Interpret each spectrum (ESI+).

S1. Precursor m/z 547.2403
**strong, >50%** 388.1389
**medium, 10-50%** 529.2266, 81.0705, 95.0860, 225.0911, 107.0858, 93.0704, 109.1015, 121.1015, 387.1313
Fragments with one fitting formula: 121.1015 C9H13+, 109.1015 C8H13+, 107.0858 C8H11+, 95.0860 C7H11+, 93.0704 C7H9+, 81.0705 C6H9+. No formula scored well. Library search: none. Elutes at 864 s.

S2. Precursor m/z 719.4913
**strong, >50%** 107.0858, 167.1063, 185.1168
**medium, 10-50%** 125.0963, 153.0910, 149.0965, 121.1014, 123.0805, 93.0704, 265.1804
[M+Na]+ of C36H72O12; a weak lead is CCCCCCCCCCCCCCCC(=O)OCCOCCOCCOCCOCCOCCOCCOCCOCCOCCO or something close to it. Another ion of the same compound would help confirm this. (p = 0.51). Elutes at 866 s.
Fragment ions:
  93.0704 = C7H9+
  107.0858 = C8H11+
  121.1014 = C9H13+
  123.0805 = C8H11O+
  125.0963 = C8H13O+
  149.0965 = C10H13O+
  153.0910 = C9H13O2+
  167.1063 = C10H15O2+
  185.1168 = C10H17O3+
  265.1804 = C16H25O3+

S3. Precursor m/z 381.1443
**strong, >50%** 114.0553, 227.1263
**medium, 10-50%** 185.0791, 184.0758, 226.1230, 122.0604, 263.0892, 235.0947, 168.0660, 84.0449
Fragments with one fitting formula: 168.0660 C8H10NO3+, 122.0604 C7H8NO+, 114.0553 C5H8NO2+, 84.0449 C4H6NO+. No formula scored well. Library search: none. Elutes at 869 s.

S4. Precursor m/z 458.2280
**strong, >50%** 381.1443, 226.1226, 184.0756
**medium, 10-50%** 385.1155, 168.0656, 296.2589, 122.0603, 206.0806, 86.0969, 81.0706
Fragments with one fitting formula: 168.0656 C8H10NO3+, 122.0603 C7H8NO+, 86.0969 C5H12N+, 81.0706 C6H9+. No formula scored well. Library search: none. Elutes at 873 s.

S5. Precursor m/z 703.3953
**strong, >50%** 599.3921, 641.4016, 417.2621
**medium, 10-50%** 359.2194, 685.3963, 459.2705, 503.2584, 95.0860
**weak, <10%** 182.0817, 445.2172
Fragments with one fitting formula: 95.0860 C7H11+. No formula scored well. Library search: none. Elutes at 899 s.

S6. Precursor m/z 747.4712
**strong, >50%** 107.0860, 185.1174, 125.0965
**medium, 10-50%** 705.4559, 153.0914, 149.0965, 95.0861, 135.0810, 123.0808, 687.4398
Fragments with one fitting formula: 153.0914 C9H13O2+, 149.0965 C10H13O+, 135.0810 C9H11O+, 125.0965 C8H13O+, 123.0808 C8H11O+, 107.0860 C8H11+, 95.0861 C7H11+. No formula scored well. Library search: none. Elutes at 905 s.

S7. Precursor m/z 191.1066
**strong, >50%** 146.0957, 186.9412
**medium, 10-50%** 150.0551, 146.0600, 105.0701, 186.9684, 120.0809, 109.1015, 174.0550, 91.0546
Fragments with one fitting formula: 120.0809 C8H10N+, 109.1015 C8H13+, 105.0701 C8H9+, 91.0546 C7H7+. No formula scored well. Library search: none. Elutes at 947 s.

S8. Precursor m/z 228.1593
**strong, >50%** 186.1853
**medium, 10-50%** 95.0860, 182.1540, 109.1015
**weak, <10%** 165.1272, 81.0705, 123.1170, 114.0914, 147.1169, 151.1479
The ion is C12H22NO3+. Much of the strong signal is not assigned to this ion. Elutes at 951 s.

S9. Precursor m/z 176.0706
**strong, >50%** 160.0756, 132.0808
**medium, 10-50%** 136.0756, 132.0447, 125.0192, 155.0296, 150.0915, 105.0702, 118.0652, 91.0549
Likely formula C10H9NO2 ([M+H]+, ion C10H10NO2+). (p = 0.90). Elutes at 956 s.
Fragment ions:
  91.0549 = C7H7+
  105.0702 = C8H9+
  118.0652 = C8H8N+
  132.0447 = C8H6NO+
  132.0808 = C9H10N+

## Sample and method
Sample origin: Streptomyces scabies
Mass spectrometer: Q Exactive
Sample: extract: methanol; medium: MYM; genotype: knockout
Project: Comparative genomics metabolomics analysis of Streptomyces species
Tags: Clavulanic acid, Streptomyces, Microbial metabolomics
